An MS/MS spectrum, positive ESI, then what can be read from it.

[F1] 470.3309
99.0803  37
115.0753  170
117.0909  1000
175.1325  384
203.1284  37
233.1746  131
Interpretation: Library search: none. Formula candidates: C22H48NO9+ (73% of fragment height). The first would be C22H44O9 as [M+NH4]+. If C22H48NO9+: main product ions: 175.1325 C9H19O3+, 117.0909 C6H13O2+, 115.0753 C6H11O2+. Elutes at 7.1 min.

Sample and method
Source: Mus musculus
Instrument: LTQ Orbitrap Velos
Study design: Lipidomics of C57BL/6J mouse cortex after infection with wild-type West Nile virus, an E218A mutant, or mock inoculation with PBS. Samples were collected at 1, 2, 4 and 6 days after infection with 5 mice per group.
Sample metadata: method: LC-MS/MS lipidomics, positive mode, C18 150 mm; extract: MPLEx chloroform/methanol, lipid phase; time: 6 days; treatment: West Nile virus E218A mutant; material: brain cortex; strain: C57BL/6J
Data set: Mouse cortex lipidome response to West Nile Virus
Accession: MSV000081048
